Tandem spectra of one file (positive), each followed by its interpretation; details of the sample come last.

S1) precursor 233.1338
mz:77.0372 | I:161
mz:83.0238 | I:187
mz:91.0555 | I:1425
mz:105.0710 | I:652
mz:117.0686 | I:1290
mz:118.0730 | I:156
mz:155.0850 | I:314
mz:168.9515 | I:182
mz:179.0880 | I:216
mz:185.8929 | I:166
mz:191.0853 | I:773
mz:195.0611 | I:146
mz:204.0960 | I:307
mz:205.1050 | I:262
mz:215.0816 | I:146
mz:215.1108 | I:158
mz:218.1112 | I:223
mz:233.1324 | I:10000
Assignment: Tentative composition C18H17+. A better scan would help confirm this. Estimated probability 0.86. Elutes at 49 s.
Peak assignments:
233.1324 = precursor
191.0853 = C15H11+
155.0850 = C12H11+
117.0686 = C9H9+
105.0710 = C8H9+
91.0555 = C7H7+
77.0372 = C6H5+

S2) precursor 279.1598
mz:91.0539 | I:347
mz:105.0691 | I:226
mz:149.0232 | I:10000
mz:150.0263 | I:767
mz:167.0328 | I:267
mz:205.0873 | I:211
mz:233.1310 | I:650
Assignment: [M+H]+ of C16H22O4; a weak lead is Dibutyl phthalate, CCCCOC(=O)c1ccccc1C(=O)OCCCC or something close to it. Class: Benzene and substituted derivatives. Estimated probability 0.54. Elutes at 304 s.
Peak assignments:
149.0232 = C8H5O3+
Candidates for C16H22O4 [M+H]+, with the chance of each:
Dibutyl phthalate, CCCCOC(=O)c1ccccc1C(=O)OCCCC, p=0.54
Diisobutyl phthalate, CC(C)COC(=O)c1ccccc1C(=O)OCC(C)C, p=0.11
not listed, p=0.35

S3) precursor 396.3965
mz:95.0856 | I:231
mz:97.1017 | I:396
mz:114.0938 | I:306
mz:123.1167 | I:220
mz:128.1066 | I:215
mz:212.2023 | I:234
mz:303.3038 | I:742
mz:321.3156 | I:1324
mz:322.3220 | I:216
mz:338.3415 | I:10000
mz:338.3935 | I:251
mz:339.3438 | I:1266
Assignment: Tentative composition C24H50N3O+. This ion alone may not settle the call. Estimated probability 0.70. Elutes at 770 s.
Peak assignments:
338.3415 = C22H44NO+
321.3156 = C22H41O+
303.3038 = C22H39+

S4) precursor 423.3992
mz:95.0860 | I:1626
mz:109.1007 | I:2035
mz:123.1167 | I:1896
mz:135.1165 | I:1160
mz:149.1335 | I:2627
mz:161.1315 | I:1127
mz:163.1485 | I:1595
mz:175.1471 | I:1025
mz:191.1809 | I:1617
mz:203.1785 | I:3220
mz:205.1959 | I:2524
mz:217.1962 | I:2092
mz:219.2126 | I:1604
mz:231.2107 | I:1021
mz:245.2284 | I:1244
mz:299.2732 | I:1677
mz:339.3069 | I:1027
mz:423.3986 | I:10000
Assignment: Tentative composition C31H51+. Estimated probability 0.80. Elutes at 911 s.
Peak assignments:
423.3986 = precursor
339.3069 = C25H39+
299.2732 = C22H35+
245.2284 = C18H29+
217.1962 = C16H25+
205.1959 = C15H25+
175.1471 = C13H19+
161.1315 = C12H17+
109.1007 = C8H13+
95.0860 = C7H11+

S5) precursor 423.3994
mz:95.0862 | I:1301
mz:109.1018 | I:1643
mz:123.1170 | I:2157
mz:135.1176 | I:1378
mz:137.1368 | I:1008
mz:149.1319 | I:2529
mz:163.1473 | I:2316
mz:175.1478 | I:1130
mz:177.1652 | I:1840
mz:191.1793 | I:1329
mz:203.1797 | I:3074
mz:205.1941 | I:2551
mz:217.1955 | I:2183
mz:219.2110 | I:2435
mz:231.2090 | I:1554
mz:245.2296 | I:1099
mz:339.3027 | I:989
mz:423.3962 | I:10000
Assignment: Tentative composition C31H51+. Estimated probability 0.81. Elutes at 940 s.
Peak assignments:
423.3962 = precursor
339.3027 = C25H39+
217.1955 = C16H25+
205.1941 = C15H25+
175.1478 = C13H19+
109.1018 = C8H13+
95.0862 = C7H11+

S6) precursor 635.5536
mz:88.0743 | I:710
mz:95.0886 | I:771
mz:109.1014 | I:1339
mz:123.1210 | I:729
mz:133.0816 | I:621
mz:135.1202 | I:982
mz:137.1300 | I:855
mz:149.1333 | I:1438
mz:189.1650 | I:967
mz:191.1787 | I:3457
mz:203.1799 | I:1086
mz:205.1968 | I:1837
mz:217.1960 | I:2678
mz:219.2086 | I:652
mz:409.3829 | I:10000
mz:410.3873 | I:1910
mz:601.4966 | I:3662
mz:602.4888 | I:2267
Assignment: Small ions: 109.1014 C8H13+, 88.0743 C4H10NO+. Elutes at 1031 s.

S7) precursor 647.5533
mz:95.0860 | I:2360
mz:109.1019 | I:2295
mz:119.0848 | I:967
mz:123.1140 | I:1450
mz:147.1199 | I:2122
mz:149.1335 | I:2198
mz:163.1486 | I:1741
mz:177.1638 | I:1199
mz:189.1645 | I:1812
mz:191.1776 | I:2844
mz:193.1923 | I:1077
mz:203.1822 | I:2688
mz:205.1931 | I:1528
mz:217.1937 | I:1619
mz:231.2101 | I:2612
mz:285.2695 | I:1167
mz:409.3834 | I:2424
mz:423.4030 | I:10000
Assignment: Small ions: 109.1019 C8H13+, 95.0860 C7H11+. Elutes at 1035 s.

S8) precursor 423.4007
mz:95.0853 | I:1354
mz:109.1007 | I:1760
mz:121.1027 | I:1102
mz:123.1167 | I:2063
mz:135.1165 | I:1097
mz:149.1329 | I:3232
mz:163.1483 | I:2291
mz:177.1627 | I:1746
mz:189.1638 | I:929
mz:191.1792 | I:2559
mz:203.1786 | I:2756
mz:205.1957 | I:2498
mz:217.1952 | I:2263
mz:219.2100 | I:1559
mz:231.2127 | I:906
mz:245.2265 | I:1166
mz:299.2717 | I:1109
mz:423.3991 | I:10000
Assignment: Tentative composition C31H51+. Estimated probability 0.80. Elutes at 1044 s.
Peak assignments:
423.3991 = precursor
299.2717 = C22H35+
245.2265 = C18H29+
217.1952 = C16H25+
205.1957 = C15H25+
109.1007 = C8H13+
95.0853 = C7H11+

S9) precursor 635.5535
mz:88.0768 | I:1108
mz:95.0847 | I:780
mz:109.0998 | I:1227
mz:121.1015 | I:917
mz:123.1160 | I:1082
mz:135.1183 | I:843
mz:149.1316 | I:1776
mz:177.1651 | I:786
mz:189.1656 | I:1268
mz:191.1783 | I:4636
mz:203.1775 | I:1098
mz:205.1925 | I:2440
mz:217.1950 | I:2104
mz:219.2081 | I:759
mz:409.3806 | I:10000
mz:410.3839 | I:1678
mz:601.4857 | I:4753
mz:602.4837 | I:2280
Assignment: Small ions: 88.0768 C4H10NO+. Elutes at 1063 s.

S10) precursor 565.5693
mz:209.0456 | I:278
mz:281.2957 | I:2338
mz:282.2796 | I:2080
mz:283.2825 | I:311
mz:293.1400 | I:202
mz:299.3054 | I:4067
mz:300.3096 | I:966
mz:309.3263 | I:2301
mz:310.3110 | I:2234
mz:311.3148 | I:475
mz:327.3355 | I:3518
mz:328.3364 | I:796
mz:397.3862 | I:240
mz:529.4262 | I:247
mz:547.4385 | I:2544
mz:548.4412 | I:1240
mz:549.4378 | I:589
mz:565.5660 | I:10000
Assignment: [M+H]+ of C36H72N2O2; a weak lead is N-[2-(hexadecanoylamino)ethyl]octadecanamide, CCCCCCCCCCCCCCCCCC(=O)NCCNC(=O)CCCCCCCCCCCCCCC or something close to it. Estimated probability 0.68. Elutes at 1065 s.
Peak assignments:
565.5660 = precursor
327.3355 = C20H43N2O+
310.3110 = C20H40NO+
309.3263 = C20H41N2+
299.3054 = C18H39N2O+
282.2796 = C18H36NO+
281.2957 = C18H37N2+
Candidates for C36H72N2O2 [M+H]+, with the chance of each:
N-[2-(hexadecanoylamino)ethyl]octadecanamide, CCCCCCCCCCCCCCCCCC(=O)NCCNC(=O)CCCCCCCCCCCCCCC, p=0.68
not listed, p=0.32

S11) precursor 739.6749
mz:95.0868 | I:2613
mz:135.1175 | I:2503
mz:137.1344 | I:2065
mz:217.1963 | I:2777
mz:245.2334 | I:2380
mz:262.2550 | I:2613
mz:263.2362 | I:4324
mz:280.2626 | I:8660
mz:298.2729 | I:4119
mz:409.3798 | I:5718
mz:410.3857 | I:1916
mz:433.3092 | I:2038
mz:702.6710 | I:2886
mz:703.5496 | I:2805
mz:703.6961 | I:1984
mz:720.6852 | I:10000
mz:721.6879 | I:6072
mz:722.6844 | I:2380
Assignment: Losses from the precursor: HCl to 703.6961. Small ions: 95.0868 C7H11+. Elutes at 1075 s.

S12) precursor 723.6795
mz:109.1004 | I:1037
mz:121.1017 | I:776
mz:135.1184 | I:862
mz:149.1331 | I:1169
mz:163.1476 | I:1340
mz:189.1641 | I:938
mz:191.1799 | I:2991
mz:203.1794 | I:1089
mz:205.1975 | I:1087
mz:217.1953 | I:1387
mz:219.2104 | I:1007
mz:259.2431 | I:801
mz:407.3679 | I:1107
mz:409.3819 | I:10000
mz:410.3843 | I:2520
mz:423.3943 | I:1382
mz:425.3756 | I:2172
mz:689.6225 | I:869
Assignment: Tentative composition C48H87N2O2+. This ion alone may not settle the call. Estimated probability 0.56. Elutes at 1083 s.
Peak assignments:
425.3756 = C30H49O+
407.3679 = C30H47+
259.2431 = C19H31+
217.1953 = C16H25+
109.1004 = C8H13+

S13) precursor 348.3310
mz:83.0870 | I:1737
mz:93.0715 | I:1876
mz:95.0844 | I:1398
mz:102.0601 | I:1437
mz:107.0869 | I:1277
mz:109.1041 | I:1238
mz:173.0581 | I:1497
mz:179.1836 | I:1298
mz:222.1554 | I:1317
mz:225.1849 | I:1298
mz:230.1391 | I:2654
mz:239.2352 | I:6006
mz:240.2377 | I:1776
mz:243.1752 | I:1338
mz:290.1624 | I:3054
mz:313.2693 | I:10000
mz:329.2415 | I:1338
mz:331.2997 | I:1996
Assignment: Small ions: 107.0869 C8H11+, 93.0715 C7H9+, 83.0870 C6H11+. Elutes at 1085 s.

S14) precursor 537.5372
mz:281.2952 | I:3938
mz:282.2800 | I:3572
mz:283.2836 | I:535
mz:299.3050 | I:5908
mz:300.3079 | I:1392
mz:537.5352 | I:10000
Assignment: [M+H]+ of C34H68N2O2; a weak lead is N-[2-(hexadecanoylamino)ethyl]hexadecanamide, CCCCCCCCCCCCCCCC(=O)NCCNC(=O)CCCCCCCCCCCCCCC or something close to it. Class: Fatty Acyls. Estimated probability 0.66. Elutes at 1103 s.
Peak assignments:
537.5352 = precursor
299.3050 = C18H39N2O+
282.2800 = C18H36NO+
281.2952 = C18H37N2+
Candidates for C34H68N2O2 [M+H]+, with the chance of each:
N-[2-(hexadecanoylamino)ethyl]hexadecanamide, CCCCCCCCCCCCCCCC(=O)NCCNC(=O)CCCCCCCCCCCCCCC, p=0.66
not listed, p=0.34

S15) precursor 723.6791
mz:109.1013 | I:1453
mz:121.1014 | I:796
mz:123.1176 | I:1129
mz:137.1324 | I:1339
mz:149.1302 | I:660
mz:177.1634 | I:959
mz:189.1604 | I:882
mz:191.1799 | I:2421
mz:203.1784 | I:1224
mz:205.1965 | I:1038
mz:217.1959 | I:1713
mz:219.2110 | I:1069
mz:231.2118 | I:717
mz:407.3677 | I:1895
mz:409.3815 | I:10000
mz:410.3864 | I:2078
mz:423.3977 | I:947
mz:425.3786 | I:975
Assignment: Tentative formulas, best first: C48H87N2O2+ (score 0.15, explains 93%). Elutes at 1115 s.

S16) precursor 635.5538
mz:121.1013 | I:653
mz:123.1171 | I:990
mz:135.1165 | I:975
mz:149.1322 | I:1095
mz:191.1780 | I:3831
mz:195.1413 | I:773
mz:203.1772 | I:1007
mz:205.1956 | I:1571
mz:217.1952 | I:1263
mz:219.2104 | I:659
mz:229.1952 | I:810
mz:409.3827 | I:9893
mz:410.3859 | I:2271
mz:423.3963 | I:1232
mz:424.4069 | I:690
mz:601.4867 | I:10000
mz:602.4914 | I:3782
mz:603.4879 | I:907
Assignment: No confident match or formula. Elutes at 1126 s.

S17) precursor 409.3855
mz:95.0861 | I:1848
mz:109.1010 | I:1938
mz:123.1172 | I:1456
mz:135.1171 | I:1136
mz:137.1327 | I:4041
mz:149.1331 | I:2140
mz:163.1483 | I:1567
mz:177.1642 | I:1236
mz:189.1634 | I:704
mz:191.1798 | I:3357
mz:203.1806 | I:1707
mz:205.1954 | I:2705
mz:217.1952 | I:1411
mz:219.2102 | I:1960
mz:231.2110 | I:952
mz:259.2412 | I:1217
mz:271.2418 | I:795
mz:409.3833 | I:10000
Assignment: Tentative composition C30H49+. A better scan would help confirm this. Estimated probability 0.87. Elutes at 1127 s.
Peak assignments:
409.3833 = precursor
259.2412 = C19H31+
217.1952 = C16H25+
205.1954 = C15H25+
109.1010 = C8H13+
95.0861 = C7H11+

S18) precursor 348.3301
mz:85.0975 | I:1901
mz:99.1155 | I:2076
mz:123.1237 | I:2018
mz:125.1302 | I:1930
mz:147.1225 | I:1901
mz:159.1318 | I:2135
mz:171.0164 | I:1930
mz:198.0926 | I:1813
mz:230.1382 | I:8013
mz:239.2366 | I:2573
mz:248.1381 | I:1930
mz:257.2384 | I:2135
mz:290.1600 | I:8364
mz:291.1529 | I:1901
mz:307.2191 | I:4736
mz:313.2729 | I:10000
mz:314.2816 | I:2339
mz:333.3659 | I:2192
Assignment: Small ions: 99.1155 C7H15+. Elutes at 1139 s.

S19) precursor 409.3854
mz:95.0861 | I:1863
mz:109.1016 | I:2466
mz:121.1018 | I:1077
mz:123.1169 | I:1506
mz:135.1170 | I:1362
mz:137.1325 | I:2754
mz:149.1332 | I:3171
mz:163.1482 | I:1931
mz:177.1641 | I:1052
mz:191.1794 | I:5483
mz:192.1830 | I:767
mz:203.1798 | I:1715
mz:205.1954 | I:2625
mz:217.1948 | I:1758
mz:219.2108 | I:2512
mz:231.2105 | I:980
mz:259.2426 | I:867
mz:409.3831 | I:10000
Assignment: Tentative composition C30H49+. A better scan would help confirm this. Estimated probability 0.77. Elutes at 1150 s.
Peak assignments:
409.3831 = precursor
259.2426 = C19H31+
217.1948 = C16H25+
205.1954 = C15H25+
109.1016 = C8H13+
95.0861 = C7H11+

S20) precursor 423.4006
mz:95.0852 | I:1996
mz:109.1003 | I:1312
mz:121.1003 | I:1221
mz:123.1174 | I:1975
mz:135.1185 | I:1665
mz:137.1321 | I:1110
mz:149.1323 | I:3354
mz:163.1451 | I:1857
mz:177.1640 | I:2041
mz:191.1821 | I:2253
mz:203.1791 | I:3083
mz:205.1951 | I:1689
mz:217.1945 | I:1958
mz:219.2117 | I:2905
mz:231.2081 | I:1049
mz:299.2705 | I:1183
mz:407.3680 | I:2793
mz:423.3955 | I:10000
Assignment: Tentative composition C31H51+. Estimated probability 0.81. Elutes at 1152 s.
Peak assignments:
423.3955 = precursor
407.3680 = C30H47+
299.2705 = C22H35+
217.1945 = C16H25+
205.1951 = C15H25+
109.1003 = C8H13+
95.0852 = C7H11+

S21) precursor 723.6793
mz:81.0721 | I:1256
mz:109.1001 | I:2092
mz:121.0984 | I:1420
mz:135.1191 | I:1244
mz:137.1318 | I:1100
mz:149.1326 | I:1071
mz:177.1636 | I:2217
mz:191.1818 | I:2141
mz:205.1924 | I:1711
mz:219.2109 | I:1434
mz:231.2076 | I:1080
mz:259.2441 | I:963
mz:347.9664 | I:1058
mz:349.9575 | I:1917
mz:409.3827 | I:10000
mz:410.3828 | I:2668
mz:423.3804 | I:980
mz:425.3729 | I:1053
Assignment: Tentative composition C48H87N2O2+. This ion alone may not settle the call. Estimated probability 0.58. Elutes at 1178 s.
Peak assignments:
425.3729 = C30H49O+
259.2441 = C19H31+
109.1001 = C8H13+

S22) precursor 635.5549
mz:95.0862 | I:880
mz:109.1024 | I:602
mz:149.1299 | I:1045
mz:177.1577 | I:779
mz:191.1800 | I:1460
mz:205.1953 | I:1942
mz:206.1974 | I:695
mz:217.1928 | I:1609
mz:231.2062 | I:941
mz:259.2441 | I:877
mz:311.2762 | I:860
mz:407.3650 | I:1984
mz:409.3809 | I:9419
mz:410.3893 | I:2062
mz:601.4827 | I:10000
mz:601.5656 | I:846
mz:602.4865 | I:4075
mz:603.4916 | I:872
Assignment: Small ions: 109.1024 C8H13+, 95.0862 C7H11+. Elutes at 1187 s.

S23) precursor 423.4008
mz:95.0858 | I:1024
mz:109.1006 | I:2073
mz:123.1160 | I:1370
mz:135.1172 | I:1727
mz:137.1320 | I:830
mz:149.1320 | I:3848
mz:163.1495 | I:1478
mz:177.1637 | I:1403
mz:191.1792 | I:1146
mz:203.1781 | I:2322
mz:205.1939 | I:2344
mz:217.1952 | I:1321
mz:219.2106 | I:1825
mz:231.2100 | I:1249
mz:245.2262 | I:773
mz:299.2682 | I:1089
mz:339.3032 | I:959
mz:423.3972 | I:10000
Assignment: Tentative composition C31H51+. Estimated probability 0.80. Elutes at 1190 s.
Peak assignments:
423.3972 = precursor
339.3032 = C25H39+
245.2262 = C18H29+
217.1952 = C16H25+
205.1939 = C15H25+
109.1006 = C8H13+
95.0858 = C7H11+

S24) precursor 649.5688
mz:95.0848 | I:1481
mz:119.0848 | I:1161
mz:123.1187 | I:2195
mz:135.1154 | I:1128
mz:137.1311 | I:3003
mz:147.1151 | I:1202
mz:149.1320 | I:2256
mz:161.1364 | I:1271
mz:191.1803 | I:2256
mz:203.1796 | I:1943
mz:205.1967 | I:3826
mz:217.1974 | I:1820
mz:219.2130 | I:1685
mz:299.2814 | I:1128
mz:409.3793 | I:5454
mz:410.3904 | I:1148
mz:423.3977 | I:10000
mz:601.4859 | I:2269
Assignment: No annotation. Elutes at 1193 s.

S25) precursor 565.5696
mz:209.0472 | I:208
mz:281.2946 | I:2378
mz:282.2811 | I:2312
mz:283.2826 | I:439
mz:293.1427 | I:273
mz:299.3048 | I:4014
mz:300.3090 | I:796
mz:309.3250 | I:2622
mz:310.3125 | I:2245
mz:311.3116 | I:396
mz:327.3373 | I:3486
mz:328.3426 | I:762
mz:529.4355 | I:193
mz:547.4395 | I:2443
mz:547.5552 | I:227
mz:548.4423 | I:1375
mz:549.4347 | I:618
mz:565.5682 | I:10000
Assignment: [M+H]+ of C36H72N2O2; a weak lead is N-[2-(hexadecanoylamino)ethyl]octadecanamide, CCCCCCCCCCCCCCCCCC(=O)NCCNC(=O)CCCCCCCCCCCCCCC or something close to it. Estimated probability 0.70. Elutes at 1195 s.
Peak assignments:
565.5682 = precursor
547.5552 = C36H71N2O+
327.3373 = C20H43N2O+
310.3125 = C20H40NO+
309.3250 = C20H41N2+
299.3048 = C18H39N2O+
282.2811 = C18H36NO+
281.2946 = C18H37N2+
Candidates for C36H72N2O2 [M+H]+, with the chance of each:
N-[2-(hexadecanoylamino)ethyl]octadecanamide, CCCCCCCCCCCCCCCCCC(=O)NCCNC(=O)CCCCCCCCCCCCCCC, p=0.70
not listed, p=0.30

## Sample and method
Acquired on: Maxis II q-TOF
Study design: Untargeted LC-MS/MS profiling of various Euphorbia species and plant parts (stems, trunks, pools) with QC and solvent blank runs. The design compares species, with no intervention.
Run details: run type: blank
Dataset: Various plant parts
